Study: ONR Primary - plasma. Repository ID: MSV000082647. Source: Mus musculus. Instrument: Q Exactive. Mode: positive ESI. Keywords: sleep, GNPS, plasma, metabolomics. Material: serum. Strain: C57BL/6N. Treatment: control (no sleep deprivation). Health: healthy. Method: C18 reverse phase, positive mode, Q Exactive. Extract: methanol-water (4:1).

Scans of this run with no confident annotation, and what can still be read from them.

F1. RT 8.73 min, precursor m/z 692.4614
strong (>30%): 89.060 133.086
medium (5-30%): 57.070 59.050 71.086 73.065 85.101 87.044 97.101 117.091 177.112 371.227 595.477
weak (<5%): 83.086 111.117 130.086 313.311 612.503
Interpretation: Small ions: 117.091 C6H13O2+, 97.101 C7H13+, 89.060 C4H9O2+, 87.044 C4H7O2+, 85.101 C6H13+, 73.065 C4H9O+, 71.086 C5H11+, 59.050 C3H7O+, 57.070 C4H9+. Possible markers: 89.060 (polyethylene glycol unit). No confident formula. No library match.

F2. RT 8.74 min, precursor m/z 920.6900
strong (>30%): 89.060 [C4H9O2+] 133.086
medium (5-30%): 57.070 [C4H9+] 71.086 [C5H11+] 73.065 [C4H9O+] 85.101 [C6H13+] 87.044 [C4H7O2+] 97.101 [C7H13+] 117.091 [C6H13O2+] 177.112 [C8H17O4+]
weak (<5%): 69.070 83.086 130.086 131.070
Interpretation: [M+NH4]+ of C46H94O16; probably CCCCCCCCCCCCCCCCOCCOCCOCCOCCOCCOCCOCCOCCOCCOCCOCCOCCOCCOCCOCCO or a near isomer.
Candidates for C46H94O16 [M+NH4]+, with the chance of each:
  CCCCCCCCCCCCCCCCOCCOCCOCCOCCOCCOCCOCCOCCOCCOCCOCCOCCOCCOCCOCCO: 0.73
  something else: 0.27

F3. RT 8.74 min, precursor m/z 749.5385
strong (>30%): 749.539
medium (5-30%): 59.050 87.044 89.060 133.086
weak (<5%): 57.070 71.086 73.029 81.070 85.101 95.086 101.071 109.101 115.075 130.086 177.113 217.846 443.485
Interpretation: Small ions: 115.075 C6H11O2+, 109.101 C8H13+, 101.071 C4H9N2O+, 95.086 C7H11+, 89.060 C4H9O2+, 87.044 C4H7O2+, 85.101 C6H13+, 81.070 C6H9+, 73.029 C3H5O2+, 71.086 C5H11+, 59.050 C3H7O+, 57.070 C4H9+. Possible markers: 89.060 (polyethylene glycol unit). No confident formula. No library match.

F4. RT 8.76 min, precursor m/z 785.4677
strong (>30%): 705.513 [C36H74NaO11+]
medium (5-30%): 59.050 [C3H7O+] 89.060 [C4H9O2+] 706.517
weak (<5%): 133.086
Interpretation: Tentative composition C36H74NaO14S+. This ion alone may not settle the call.

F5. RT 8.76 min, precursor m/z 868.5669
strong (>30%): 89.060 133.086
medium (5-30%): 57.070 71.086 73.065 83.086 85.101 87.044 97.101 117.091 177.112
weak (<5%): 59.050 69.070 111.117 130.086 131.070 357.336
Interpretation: Small ions: 117.091 C6H13O2+, 97.101 C7H13+, 89.060 C4H9O2+, 87.044 C4H7O2+, 85.101 C6H13+, 83.086 C6H11+, 73.065 C4H9O+, 71.086 C5H11+, 57.070 C4H9+. Possible markers: 89.060 (polyethylene glycol unit). No confident formula. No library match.

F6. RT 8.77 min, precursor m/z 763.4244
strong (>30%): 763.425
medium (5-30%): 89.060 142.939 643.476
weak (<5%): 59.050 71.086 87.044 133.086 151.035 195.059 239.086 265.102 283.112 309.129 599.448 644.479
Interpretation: Small ions: 89.060 C4H9O2+, 71.086 C5H11+, 59.050 C3H7O+. Possible markers: 89.060 (polyethylene glycol unit). No confident formula. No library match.

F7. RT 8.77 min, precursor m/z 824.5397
strong (>30%): 89.060 [C4H9O2+] 133.086
medium (5-30%): 57.070 [C4H9+] 71.086 [C5H11+] 73.065 [C4H9O+] 83.086 [C6H11+] 85.101 [C6H13+] 87.044 [C4H7O2+] 97.101 [C7H13+] 117.091 [C6H13O2+] 177.112 [C8H17O4+]
weak (<5%): 59.050 [C3H7O+] 69.070 131.070 313.310 [C20H41O2+]
Interpretation: Likely formula C38H78O15S ([M+NH4]+, ion C38H82NO15S+).
Candidates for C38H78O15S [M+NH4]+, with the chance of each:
  CCCCCCCCCCCCCCCCOCCOCCOCCOCCOCCOCCOCCOCCOCCOCCOCCOS(=O)(=O)O (in silico): 0.16
  something else: 0.84

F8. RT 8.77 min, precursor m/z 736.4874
strong (>30%): 89.060 [C4H9O2+] 133.086
medium (5-30%): 57.070 [C4H9+] 59.050 [C3H7O+] 71.086 [C5H11+] 73.065 [C4H9O+] 83.086 [C6H11+] 85.101 [C6H13+] 87.044 [C4H7O2+] 97.101 [C7H13+] 117.091 [C6H13O2+] 177.112 [C8H17O4+] 639.508
weak (<5%): 69.070 111.117 313.310 357.336 656.529
Interpretation: Tentatively CCCCCCCCCCCCCCCCOCCOCCOCCOCCOCCOCCOCCOCCOCCOS(=O)(=O)O or a related isomer (C34H70O13S, [M+NH4]+).
Candidates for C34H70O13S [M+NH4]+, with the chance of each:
  CCCCCCCCCCCCCCCCOCCOCCOCCOCCOCCOCCOCCOCCOCCOS(=O)(=O)O: 0.52
  something else: 0.48

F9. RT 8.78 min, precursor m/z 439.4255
strong (>30%): 240.232 [C15H30NO+]
medium (5-30%): 57.070 [C4H9+] 71.086 [C5H11+] 89.060 133.086 184.170 [C11H22NO+] 212.201 [C13H26NO+] 239.248 [C15H31N2+] 241.236 257.259 [C15H33N2O+] 268.263 [C17H34NO+] 439.425 [C27H55N2O2+ (precursor)]
weak (<5%): 58.066 73.029 85.101 [C6H13+] 95.086 [C7H11+] 177.113 296.294
Interpretation: Likely formula C27H54N2O2 ([M+H]+, ion C27H55N2O2+). Class: Fatty Acyls.
Candidates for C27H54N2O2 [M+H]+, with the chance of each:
  N-[3-(dodecanoylamino)propyl]dodecanamide, CCCCCCCCCCCC(=O)NCCCNC(=O)CCCCCCCCCCC: 0.43
  N-[2-(dodecanoylamino)propyl]dodecanamide, CCCCCCCCCCCC(=O)NCC(C)NC(=O)CCCCCCCCCCC: 0.11
  something else: 0.46

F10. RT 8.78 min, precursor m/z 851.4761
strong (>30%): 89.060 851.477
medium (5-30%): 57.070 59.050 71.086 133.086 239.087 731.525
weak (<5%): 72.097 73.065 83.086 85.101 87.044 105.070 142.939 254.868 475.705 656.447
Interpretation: Small ions: 105.070 C8H9+, 89.060 C4H9O2+, 87.044 C4H7O2+, 85.101 C6H13+, 83.086 C6H11+, 73.065 C4H9O+, 71.086 C5H11+, 59.050 C3H7O+, 57.070 C4H9+. Possible markers: 89.060 (polyethylene glycol unit). No confident formula. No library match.

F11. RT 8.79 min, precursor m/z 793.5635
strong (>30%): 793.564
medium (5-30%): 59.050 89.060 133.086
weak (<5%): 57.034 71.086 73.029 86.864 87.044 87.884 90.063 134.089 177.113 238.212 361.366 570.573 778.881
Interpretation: Small ions: 89.060 C4H9O2+, 87.044 C4H7O2+, 73.029 C3H5O2+, 71.086 C5H11+, 59.050 C3H7O+, 57.034 C3H5O+. Possible markers: 89.060 (polyethylene glycol unit). No confident formula. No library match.

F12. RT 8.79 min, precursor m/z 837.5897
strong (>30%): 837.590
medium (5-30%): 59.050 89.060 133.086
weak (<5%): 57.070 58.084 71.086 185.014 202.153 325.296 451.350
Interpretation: Small ions: 89.060 C4H9O2+, 71.086 C5H11+, 59.050 C3H7O+, 57.070 C4H9+. Possible markers: 89.060 (polyethylene glycol unit). No confident formula. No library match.

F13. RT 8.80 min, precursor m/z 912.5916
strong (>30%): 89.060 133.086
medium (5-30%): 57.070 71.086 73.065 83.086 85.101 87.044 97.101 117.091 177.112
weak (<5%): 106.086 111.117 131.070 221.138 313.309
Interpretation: Small ions: 117.091 C6H13O2+, 97.101 C7H13+, 89.060 C4H9O2+, 87.044 C4H7O2+, 85.101 C6H13+, 83.086 C6H11+, 73.065 C4H9O+, 71.086 C5H11+, 57.070 C4H9+. Possible markers: 89.060 (polyethylene glycol unit). No confident formula. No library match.

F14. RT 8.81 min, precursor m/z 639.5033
strong (>30%): 89.060 133.086
medium (5-30%): 57.070 [C4H9+] 71.086 [C5H11+] 73.065 [C4H9O+] 85.101 [C6H13+] 87.044 [C4H7O2+] 97.101 [C7H13+] 117.091 [C6H13O2+] 177.112
weak (<5%): 69.070 83.086 [C6H11+] 111.117 130.086 131.070
Interpretation: Tentatively CCCCCCCCCCCCCCCCOCCOCCOCCOCCOCCOCCOCCOCCOCCO or a related isomer (C34H70O10, [M+H]+). Class: Organooxygen compounds.
Candidates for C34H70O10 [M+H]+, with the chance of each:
  CCCCCCCCCCCCCCCCOCCOCCOCCOCCOCCOCCOCCOCCOCCO: 0.53
  something else: 0.47

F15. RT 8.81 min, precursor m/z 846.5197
strong (>30%): 749.538 [C38H78NaO12+]
medium (5-30%): 59.050 [C3H7O+] 87.044 [C4H7O2+] 89.060 [C4H9O2+] 133.086 750.540
weak (<5%): 143.086 393.335 407.652 570.286
Interpretation: Tentative composition C38H81NNaO15S+. This ion alone may not settle the call.

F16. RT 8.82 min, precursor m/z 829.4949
strong (>30%): 749.538 [C38H78NaO12+]
medium (5-30%): 59.050 [C3H7O+] 89.060 [C4H9O2+] 133.086 750.539
weak (<5%): 87.044 [C4H7O2+]
Interpretation: Tentative composition C38H78NaO15S+. This ion alone may not settle the call.

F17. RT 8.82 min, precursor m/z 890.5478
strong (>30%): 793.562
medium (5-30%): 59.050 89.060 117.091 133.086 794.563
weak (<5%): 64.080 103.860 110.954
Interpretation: Small ions: 89.060 C4H9O2+, 59.050 C3H7O+. Possible markers: 89.060 (polyethylene glycol unit). No confident formula. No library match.

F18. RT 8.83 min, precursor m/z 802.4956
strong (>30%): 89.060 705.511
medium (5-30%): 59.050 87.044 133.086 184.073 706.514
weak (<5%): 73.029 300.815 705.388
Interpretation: Small ions: 89.060 C4H9O2+, 87.044 C4H7O2+, 59.050 C3H7O+. Possible markers: 89.060 (polyethylene glycol unit). No confident formula. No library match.

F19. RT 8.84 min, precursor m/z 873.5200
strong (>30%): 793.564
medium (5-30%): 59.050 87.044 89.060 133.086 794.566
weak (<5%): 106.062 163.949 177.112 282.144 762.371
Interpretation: Neutral losses: SO3 to 793.564. Small ions: 89.060 C4H9O2+, 87.044 C4H7O2+, 59.050 C3H7O+. Possible markers: 89.060 (polyethylene glycol unit). No confident formula. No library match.

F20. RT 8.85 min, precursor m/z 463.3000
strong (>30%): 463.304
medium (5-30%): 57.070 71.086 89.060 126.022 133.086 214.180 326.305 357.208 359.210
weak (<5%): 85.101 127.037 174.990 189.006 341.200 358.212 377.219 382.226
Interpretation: Small ions: 89.060 C4H9O2+, 85.101 C6H13+, 71.086 C5H11+, 57.070 C4H9+. Possible markers: 89.060 (polyethylene glycol unit). No confident formula. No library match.

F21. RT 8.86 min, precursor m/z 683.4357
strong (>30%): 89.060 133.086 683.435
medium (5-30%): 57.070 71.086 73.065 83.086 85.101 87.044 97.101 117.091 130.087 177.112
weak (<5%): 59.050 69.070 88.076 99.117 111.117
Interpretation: Candidate ion formulas, none certain: C37H63O11+ 0.78. If right, neutral C37H62O11, [M+H]+. Assuming C37H63O11+: assigned ions: 117.091 C6H13O2+, 97.101 C7H13+, 87.044 C4H7O2+, 85.101 C6H13+, 83.086 C6H11+, 73.065 C4H9O+, 71.086 C5H11+, 69.070 C5H9+, 57.070 C4H9+. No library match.

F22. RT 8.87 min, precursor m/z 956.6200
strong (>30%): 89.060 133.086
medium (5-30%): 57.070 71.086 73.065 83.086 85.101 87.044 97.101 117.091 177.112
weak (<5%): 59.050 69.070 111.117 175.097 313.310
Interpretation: Small ions: 117.091 C6H13O2+, 97.101 C7H13+, 89.060 C4H9O2+, 87.044 C4H7O2+, 85.101 C6H13+, 83.086 C6H11+, 73.065 C4H9O+, 71.086 C5H11+, 57.070 C4H9+. Possible markers: 89.060 (polyethylene glycol unit). No confident formula. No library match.

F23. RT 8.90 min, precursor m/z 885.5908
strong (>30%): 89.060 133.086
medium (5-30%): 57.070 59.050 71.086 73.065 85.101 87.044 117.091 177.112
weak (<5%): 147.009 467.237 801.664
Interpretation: Small ions: 117.091 C6H13O2+, 89.060 C4H9O2+, 87.044 C4H7O2+, 85.101 C6H13+, 73.065 C4H9O+, 71.086 C5H11+, 59.050 C3H7O+, 57.070 C4H9+. Possible markers: 89.060 (polyethylene glycol unit). No confident formula. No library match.

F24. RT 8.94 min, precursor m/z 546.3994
strong (>30%): 71.086 [C5H11+] 89.060 121.065 [C8H9O+] 133.086
medium (5-30%): 57.070 [C4H9+] 85.101 [C6H13+] 87.044 [C4H7O2+] 147.080 [C10H11O+] 165.091 [C10H13O2+] 177.112 247.206 [C17H27O+] 291.231 403.231 [C20H35O8+] 529.372 [C29H53O8+]
weak (<5%): 135.080 149.096 209.117 335.258
Interpretation: Tentatively CCCCCCCCCc1ccc(OCCOCCOCCOCCOCCOCCOCCO)cc1 or a related isomer (C29H52O8, [M+NH4]+). Class: Benzene and substituted derivatives.
Candidates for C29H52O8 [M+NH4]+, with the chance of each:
  CCCCCCCCCc1ccc(OCCOCCOCCOCCOCCOCCOCCO)cc1: 0.11
  CCCCCCC(C)(C)c1ccc(OCCOCCOCCOCCOCCOCCOCCO)cc1: 0.11
  something else: 0.78

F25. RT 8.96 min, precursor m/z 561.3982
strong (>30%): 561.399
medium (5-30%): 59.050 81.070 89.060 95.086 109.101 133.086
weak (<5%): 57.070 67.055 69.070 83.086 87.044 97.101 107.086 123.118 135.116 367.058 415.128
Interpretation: Small ions: 135.116 C10H15+, 109.101 C8H13+, 107.086 C8H11+, 97.101 C7H13+, 95.086 C7H11+, 89.060 C4H9O2+, 87.044 C4H7O2+, 83.086 C6H11+, 81.070 C6H9+, 69.070 C5H9+, 67.055 C5H7+, 59.050 C3H7O+, 57.070 C4H9+. Possible markers: 89.060 (polyethylene glycol unit). Candidate ion formulas, none certain: C30H57O9+ 0.33. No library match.
